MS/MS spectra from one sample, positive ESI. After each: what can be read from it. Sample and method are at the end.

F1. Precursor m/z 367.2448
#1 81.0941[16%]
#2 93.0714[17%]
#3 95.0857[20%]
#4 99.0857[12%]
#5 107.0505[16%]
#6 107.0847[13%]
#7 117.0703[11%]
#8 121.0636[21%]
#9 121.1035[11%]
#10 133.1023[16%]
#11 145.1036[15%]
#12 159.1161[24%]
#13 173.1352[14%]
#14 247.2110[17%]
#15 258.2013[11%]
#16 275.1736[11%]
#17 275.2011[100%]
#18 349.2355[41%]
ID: Best ion formula, uncertain: C21H35O5+. tR 3.4 min.
Fragment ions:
  93.0714: C7H9+
  95.0857: C7H11+
  107.0505: C7H7O+
  107.0847: C8H11+
  117.0703: C9H9+
  121.0636: C8H9O+
  133.1023: C10H13+
  159.1161: C12H15+
  275.2011: C18H27O2+ loss of C3H8O3
  349.2355: C21H33O4+ loss of H2O
Ranked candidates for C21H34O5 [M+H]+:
  0.07 Cortolone, CC12CCC(O)CC1CCC1C2C(=O)CC2(C)C1CCC2(O)C(O)CO
  0.04 CCC=CCC1C(=O)C=CC1CCCCCCCC(=O)OCC(O)CO
  0.89 none of these

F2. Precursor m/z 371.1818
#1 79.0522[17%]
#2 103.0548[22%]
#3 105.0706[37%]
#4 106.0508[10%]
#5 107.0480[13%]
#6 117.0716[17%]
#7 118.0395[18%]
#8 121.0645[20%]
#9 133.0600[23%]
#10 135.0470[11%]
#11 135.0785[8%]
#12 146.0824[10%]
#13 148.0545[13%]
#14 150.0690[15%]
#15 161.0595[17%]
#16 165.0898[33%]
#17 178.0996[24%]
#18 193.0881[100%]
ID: Best ion formula, uncertain: C22H27O5+. tR 3.8 min.
Fragment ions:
  103.0548: C8H7+
  105.0706: C8H9+
  107.0480: C7H7O+
  117.0716: C9H9+
  121.0645: C8H9O+
  161.0595: C10H9O2+
  165.0898: C10H13O2+
  193.0881: C11H13O3+

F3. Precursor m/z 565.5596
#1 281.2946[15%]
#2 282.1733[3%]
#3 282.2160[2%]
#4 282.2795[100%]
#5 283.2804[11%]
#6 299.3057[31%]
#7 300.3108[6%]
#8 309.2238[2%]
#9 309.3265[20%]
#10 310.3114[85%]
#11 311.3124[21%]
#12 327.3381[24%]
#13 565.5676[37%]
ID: [M+H]+ of C36H72N2O2; probably N-[2-(hexadecanoylamino)ethyl]octadecanamide, CCCCCCCCCCCCCCCCCC(=O)NCCNC(=O)CCCCCCCCCCCCCCC or a near isomer. Class: Fatty Acyls. tR 5.3 min.
Fragment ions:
  281.2946: C18H37N2+
  282.2795: C18H36NO+
  299.3057: C18H39N2O+
  309.3265: C20H41N2+
  310.3114: C20H40NO+
  327.3381: C20H43N2O+
  565.5676: C36H73N2O2+ (precursor)
Ranked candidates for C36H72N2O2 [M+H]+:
  0.73 N-[2-(hexadecanoylamino)ethyl]octadecanamide, CCCCCCCCCCCCCCCCCC(=O)NCCNC(=O)CCCCCCCCCCCCCCC
  0.27 none of these

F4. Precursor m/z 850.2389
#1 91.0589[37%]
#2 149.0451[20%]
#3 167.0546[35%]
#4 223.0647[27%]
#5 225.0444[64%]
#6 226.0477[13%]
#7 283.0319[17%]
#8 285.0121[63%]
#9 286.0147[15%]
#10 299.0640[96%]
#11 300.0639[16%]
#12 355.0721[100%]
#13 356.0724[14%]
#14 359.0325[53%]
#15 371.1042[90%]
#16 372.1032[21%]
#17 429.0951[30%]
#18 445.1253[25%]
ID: Likely siloxane background ion. tR 6.1 min.

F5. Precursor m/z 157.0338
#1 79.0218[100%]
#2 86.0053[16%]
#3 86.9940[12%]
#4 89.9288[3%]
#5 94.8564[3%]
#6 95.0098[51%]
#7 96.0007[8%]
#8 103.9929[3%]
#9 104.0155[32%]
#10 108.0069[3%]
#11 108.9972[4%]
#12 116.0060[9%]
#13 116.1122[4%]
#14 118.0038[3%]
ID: Best ion formula, uncertain: C4H13O2S2+. This scan alone may not settle the call. tR 7.8 min.

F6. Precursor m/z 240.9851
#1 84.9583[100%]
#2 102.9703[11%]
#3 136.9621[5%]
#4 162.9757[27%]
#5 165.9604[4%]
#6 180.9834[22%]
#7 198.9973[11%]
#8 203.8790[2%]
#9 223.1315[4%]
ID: Likely inorganic or metal-containing ion. tR 7.9 min.

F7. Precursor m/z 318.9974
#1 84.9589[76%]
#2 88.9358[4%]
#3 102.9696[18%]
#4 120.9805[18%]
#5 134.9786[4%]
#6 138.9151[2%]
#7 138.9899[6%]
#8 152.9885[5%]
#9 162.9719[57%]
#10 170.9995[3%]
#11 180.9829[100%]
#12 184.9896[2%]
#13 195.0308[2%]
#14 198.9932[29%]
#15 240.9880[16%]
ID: Likely inorganic or metal-containing ion. tR 8.0 min.

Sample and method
Mass spectrometer: Maxis II HD Bruker q-TOF
This injection: run type: standard; material: 2-(4,5-dihydroxy-2-methylphenyl)-4-hydroxy-6-methoxybenzoic acid
Study: NIH NGC Natural Products 2406 Standards analyzed by untargeted LC-MS/MS in positive ionization mode - part 1
Accession: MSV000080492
